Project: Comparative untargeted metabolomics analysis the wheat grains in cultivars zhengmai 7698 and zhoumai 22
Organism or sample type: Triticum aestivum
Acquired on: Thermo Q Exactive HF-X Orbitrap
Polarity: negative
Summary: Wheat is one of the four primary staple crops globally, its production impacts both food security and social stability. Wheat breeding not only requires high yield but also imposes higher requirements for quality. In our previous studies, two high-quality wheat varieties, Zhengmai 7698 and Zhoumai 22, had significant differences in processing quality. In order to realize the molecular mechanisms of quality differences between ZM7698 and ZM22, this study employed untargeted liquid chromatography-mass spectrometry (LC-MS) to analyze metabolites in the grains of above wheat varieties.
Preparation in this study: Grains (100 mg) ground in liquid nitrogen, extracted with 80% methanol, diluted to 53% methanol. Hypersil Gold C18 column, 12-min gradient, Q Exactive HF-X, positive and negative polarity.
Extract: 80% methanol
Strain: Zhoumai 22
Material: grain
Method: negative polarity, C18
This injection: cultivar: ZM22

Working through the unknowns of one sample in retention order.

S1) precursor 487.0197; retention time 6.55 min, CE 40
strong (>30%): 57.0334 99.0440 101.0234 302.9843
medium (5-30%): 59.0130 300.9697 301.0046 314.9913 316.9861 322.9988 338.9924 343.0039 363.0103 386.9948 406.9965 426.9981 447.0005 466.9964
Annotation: No annotation. The spectrum may be mixed.

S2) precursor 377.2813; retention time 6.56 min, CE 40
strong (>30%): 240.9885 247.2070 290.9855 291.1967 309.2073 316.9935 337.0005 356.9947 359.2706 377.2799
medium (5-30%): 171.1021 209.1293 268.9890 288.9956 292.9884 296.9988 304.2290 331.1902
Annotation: Not annotated. The spectrum may be mixed.

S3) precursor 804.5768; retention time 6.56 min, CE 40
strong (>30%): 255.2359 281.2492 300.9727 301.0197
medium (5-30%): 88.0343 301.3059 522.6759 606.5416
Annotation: The ion is C43H83NO10P-.

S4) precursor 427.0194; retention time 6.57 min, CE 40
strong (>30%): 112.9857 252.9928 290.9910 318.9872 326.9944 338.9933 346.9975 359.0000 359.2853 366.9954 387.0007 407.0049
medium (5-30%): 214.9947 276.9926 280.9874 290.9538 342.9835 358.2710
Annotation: Precursor loses C2H4O2 to 366.9954. The spectrum may be mixed.

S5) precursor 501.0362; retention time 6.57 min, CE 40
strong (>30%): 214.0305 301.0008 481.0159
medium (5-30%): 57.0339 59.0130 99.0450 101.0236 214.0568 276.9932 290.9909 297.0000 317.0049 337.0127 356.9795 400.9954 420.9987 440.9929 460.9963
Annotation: Not annotated. The spectrum may be mixed.

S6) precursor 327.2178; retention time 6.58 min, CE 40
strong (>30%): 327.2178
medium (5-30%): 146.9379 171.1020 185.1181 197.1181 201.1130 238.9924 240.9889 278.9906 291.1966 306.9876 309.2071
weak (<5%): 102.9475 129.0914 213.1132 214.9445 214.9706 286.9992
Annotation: Unknown.

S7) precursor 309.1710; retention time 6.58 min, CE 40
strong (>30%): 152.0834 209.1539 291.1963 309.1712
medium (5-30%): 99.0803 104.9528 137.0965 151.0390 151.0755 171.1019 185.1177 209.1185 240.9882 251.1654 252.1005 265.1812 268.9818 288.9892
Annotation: No annotation. The spectrum may be mixed.

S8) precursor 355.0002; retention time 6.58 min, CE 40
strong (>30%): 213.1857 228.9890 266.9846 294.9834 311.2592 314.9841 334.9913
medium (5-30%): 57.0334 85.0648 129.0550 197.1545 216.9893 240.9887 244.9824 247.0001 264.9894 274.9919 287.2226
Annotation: Precursor loses HF to 334.9913. The spectrum may be mixed.

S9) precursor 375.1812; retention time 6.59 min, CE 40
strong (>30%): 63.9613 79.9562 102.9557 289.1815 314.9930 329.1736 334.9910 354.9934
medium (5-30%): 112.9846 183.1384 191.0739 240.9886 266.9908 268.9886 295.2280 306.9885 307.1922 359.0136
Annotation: Precursor loses CH2O2 to 329.1736. The spectrum may be mixed.

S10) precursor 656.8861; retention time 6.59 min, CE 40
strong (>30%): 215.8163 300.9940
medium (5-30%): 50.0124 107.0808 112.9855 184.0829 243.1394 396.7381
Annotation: Reads as inorganic or metal-containing ion. This scan alone may not settle the call. (p = 0.78)

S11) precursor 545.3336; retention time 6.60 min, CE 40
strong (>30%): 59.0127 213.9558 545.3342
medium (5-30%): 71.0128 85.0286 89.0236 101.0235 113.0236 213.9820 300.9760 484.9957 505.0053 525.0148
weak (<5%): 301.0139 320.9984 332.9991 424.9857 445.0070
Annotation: Unknown. The spectrum may be mixed.

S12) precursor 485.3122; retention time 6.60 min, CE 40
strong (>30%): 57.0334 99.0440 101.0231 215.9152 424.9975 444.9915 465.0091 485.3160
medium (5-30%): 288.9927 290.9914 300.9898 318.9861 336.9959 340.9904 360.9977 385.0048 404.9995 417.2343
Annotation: Not annotated. The spectrum may be mixed.

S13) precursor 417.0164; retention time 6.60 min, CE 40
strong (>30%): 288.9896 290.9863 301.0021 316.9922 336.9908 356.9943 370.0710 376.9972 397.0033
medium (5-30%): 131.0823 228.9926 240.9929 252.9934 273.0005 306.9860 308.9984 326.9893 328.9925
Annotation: No confident match or formula. The spectrum may be mixed.

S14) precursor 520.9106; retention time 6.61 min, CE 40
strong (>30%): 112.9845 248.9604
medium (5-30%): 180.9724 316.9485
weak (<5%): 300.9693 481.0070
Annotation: Reads as inorganic or metal-containing ion. (p = 0.80)

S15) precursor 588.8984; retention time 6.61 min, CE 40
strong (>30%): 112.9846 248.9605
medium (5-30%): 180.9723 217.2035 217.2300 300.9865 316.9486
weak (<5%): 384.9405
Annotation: Reads as inorganic or metal-containing ion. (p = 0.80)

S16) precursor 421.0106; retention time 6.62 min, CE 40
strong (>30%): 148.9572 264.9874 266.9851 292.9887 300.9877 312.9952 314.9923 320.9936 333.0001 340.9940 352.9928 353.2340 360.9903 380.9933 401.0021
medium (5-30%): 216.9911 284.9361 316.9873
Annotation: Precursor loses HF to 401.0021. The spectrum may be mixed.

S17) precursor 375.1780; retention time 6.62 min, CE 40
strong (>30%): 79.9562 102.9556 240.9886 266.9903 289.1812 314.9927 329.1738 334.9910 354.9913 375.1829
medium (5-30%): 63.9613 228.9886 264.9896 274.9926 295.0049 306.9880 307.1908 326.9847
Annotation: Tentative composition C19H28NaO6-. Another ion of the same compound would help confirm this. Much of the strong signal is not assigned to this ion. The spectrum may be mixed.

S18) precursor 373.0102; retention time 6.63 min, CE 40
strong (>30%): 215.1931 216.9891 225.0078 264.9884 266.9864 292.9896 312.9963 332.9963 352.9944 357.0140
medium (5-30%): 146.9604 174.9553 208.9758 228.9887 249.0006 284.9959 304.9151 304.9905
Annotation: No annotation. The spectrum may be mixed.

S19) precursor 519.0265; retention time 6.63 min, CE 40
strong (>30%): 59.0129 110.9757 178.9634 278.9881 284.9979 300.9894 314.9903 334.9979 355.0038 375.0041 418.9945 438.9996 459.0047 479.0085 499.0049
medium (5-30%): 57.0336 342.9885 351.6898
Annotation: Not annotated. The spectrum may be mixed.

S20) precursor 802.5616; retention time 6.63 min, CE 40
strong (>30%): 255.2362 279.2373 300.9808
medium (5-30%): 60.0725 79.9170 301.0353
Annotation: Tentative composition C43H81NO10P-. Much of the strong signal is not assigned to this ion.

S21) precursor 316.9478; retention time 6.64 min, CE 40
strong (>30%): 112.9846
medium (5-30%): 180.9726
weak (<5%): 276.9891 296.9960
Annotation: Reads as inorganic or metal-containing ion. (p = 0.80)

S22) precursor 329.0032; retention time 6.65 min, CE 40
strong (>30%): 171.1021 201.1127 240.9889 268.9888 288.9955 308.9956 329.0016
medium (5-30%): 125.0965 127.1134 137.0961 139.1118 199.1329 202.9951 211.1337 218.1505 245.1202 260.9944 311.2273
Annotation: Precursor loses HF to 308.9956. The spectrum may be mixed.

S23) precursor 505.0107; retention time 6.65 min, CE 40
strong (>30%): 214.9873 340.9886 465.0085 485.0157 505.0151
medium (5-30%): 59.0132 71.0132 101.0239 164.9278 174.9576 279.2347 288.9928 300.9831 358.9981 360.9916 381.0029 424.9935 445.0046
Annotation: No annotation. The spectrum may be mixed.

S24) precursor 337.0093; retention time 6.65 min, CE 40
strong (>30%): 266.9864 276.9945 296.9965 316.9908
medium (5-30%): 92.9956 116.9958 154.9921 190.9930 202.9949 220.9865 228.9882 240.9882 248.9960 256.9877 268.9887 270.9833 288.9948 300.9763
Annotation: Reads as metal adduct ion. (p = 0.53) The spectrum may be mixed.

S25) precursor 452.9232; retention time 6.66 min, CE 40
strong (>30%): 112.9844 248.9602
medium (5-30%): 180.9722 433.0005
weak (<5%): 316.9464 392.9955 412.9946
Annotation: Reads as inorganic or metal-containing ion. (p = 0.80)
